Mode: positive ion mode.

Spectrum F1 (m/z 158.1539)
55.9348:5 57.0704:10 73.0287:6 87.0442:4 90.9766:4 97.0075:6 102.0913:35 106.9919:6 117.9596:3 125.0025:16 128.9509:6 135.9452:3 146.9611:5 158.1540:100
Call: Ion C9H20NO+, likely [M+H]+ of C9H19NO; structure open. RT = 319 s

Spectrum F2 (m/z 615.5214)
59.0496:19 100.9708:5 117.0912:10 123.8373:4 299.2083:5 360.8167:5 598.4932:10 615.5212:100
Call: Precursor loses NH3 to 598.4932. Ranked ion formulas (unconfirmed): C37H67N4O3+ (67% of fragment height); C35H72N2O4P+ (67% of fragment height). Under C37H67N4O3+: fragment formulas: 598.4932 C37H64N3O3+, 299.2083 C14H27N4O3+, 117.0912 C6H13O2+, 59.0496 C3H7O+. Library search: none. RT = 304 s

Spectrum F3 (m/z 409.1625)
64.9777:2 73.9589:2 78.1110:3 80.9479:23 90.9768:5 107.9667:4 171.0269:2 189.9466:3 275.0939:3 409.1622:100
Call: Composition C22H26NaO6+; not identified further. This ion alone may not settle the call. RT = 301 s

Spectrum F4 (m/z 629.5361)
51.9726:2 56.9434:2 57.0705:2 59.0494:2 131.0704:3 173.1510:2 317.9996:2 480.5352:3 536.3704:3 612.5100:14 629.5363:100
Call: Precursor loses NH3 to 612.5100. Ranked ion formulas (unconfirmed): C38H69N4O3+ (49% of fragment height); C36H74N2O4P+ (49% of fragment height). Under C38H69N4O3+: fragment formulas: 612.5100 C38H66N3O3+, 131.0704 C6H11O3+, 59.0494 C3H7O+, 57.0705 C4H9+. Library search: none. RT = 315 s

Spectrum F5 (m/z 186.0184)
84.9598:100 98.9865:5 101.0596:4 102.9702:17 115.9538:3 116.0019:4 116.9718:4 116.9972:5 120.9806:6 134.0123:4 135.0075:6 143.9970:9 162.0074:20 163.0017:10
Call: Likely calcium adduct ion: CaC4H8N3O3+. Estimated probability 0.61. RT = 319 s

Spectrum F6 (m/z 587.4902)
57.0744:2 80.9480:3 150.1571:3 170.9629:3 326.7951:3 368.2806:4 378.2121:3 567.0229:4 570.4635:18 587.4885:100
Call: Precursor loses NH3 to 570.4635. Ranked ion formulas (unconfirmed): C35H63N4O3+ (34% of fragment height). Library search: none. RT = 284 s

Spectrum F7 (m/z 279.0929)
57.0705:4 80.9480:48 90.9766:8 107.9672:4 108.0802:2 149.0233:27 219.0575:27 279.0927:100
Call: Composition C18H16OP+; not identified further. Much of the strong signal is not assigned to this ion. RT = 279 s

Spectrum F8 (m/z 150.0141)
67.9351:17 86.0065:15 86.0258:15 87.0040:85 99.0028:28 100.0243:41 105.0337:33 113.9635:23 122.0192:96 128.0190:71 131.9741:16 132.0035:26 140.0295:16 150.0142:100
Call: Precursor loses H2O to 132.0035, CO to 122.0192. No confident formula. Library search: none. RT = 283 s

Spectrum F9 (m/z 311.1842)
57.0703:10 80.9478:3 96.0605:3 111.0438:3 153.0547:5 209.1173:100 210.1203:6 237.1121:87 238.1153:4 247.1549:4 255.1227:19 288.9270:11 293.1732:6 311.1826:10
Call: Ion C17H27O5+, likely [M+H]+ of C17H26O5; structure open. Estimated probability 0.82. RT = 309 s.
Peaks:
- 57.0703 C4H9+
- 153.0547 C8H9O3+
- 209.1173 C12H17O3+
- 237.1121 C13H17O4+
- 255.1227 C13H19O5+
- 311.1826 C17H27O5+ precursor

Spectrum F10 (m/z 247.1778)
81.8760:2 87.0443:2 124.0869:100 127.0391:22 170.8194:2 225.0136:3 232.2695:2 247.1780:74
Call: No confident formula. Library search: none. RT = 283 s

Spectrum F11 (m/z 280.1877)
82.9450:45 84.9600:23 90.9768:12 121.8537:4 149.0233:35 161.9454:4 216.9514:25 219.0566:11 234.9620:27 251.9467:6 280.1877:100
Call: Reads as inorganic or metal-containing ion. Estimated probability 0.80. RT = 282 s

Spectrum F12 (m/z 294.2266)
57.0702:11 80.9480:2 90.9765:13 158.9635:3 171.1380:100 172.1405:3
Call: Composition C14H32NO5+; not identified further. Much of the strong signal is not assigned to this ion. RT = 293 s

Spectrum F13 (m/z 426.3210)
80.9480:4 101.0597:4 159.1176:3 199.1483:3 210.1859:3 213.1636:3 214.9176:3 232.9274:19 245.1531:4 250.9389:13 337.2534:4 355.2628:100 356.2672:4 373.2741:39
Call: Tentatively cholic acid, CC(CCC(=O)O)C1CCC2C3C(O)CC4CC(O)CCC4(C)C3CC(O)C12C (C24H40O5, [M+NH4]+). Class: Steroids and steroid derivatives. Estimated probability 0.62. RT = 297 s.
Peaks:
- 101.0597 C5H9O2+
- 337.2534 C24H33O+
- 355.2628 C24H35O2+
- 373.2741 C24H37O3+
Candidates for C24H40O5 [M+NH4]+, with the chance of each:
- cholic acid, CC(CCC(=O)O)C1CCC2C3C(O)CC4CC(O)CCC4(C)C3CC(O)C12C 0.62
- avicholic acid, CC(CCC(=O)O)C1C(O)CC2C3C(O)CC4CC(O)CCC4(C)C3CCC21C 0.04
- other 0.34

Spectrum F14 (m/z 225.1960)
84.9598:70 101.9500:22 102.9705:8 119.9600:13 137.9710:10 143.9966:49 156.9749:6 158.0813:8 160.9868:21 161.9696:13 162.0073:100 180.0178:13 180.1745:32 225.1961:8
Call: Precursor loses CH3NO to 180.1745. No confident formula. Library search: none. RT = 284 s

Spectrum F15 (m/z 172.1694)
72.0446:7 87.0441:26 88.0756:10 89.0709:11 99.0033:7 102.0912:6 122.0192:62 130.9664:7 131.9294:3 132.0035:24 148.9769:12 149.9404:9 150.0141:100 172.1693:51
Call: Ion formula probably C10H22NO+. The call may need more than this one scan. Much of the strong signal is not assigned to this ion. RT = 305 s

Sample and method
Species named by the depositors: Homo sapiens
Mass spectrometer: Q Exactive
Preparation in this study: Thermo Q Exactive, C18 reversed-phase UHPLC, positive polarity data-dependent LC-MS/MS.
Product: Abbott Pro Sensitive
Method: C18 RP-UHPLC, positive mode, Q Exactive
Material: baby formula
Title: FOOD Project - Baby Formula
Tags: metabolomics, gnps, food, baby formula
